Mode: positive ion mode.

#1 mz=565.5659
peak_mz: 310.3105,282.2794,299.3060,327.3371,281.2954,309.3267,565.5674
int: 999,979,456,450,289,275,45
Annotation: [M+H]+ of C36H72N2O2; probably N-[2-(hexadecanoylamino)ethyl]octadecanamide, CCCCCCCCCCCCCCCCCC(=O)NCCNC(=O)CCCCCCCCCCCCCCC or a near isomer. Confidence 0.73. RT 60.3 min.
Structure candidates for C36H72N2O2 [M+H]+, most likely first: N-[2-(hexadecanoylamino)ethyl]octadecanamide, CCCCCCCCCCCCCCCCCC(=O)NCCNC(=O)CCCCCCCCCCCCCCC (73%); none of these (27%)
Peak assignments: m/z 281.2954 C18H37N2+; m/z 282.2794 C18H36NO+; m/z 299.3060 C18H39N2O+; m/z 309.3267 C20H41N2+; m/z 310.3105 C20H40NO+; m/z 327.3371 C20H43N2O+; m/z 565.5674 C36H73N2O2+ (precursor)

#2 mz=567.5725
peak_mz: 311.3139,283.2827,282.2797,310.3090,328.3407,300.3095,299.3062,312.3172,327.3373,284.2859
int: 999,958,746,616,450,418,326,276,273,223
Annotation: Ion formula C36H73N2O2+; adduct and structure open. The selected precursor is its M+2 isotope peak. RT 60.3 min.

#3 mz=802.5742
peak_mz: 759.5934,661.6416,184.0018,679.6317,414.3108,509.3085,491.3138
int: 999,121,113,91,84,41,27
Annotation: Ion formula probably C45H82NNaO7P+. This ion alone may not settle the call. RT 60.4 min.

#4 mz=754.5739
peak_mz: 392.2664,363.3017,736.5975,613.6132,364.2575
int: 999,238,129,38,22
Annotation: Ion formula C43H81NO7P+; adduct and structure open. A better scan would help confirm this. RT 60.4 min.

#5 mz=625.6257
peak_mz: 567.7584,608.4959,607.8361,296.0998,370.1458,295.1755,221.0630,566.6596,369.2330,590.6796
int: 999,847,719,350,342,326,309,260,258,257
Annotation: Reads as inorganic or metal-containing ion. A better scan would help confirm this. Confidence 0.78. RT 60.6 min.

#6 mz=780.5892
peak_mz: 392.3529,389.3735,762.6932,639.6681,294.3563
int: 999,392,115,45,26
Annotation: Tentatively the lipid PE 40:3 (C45H84NO8P, [M+H-H2O]+). Confidence 0.51. RT 60.6 min.
Peak assignments: m/z 392.3529 C25H46NO2+

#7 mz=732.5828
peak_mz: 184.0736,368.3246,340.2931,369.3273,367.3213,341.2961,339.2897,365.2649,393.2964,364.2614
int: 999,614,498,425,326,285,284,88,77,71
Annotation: No annotation. RT 60.6 min.

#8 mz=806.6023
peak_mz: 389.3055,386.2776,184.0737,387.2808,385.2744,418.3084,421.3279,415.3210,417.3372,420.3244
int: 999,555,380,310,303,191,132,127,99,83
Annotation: Ion formula probably C47H85NO7P+. Confidence 0.80. RT 60.6 min.
Peak assignments: m/z 184.0737 C5H15NO4P+; m/z 385.2744 C25H37O3+; m/z 389.3055 C25H41O3+; m/z 415.3210 C27H43O3+; m/z 417.3372 C27H45O3+; m/z 418.3084 C22H45NO4P+

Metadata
Organism: Homo sapiens
Acquired on: LTQ Orbitrap Velos
Sample: time: 3 hours; method: lipidomics, positive mode; treatment: MERS-CoV expressing RFP infection; material: Calu-3 2B4 cells
Data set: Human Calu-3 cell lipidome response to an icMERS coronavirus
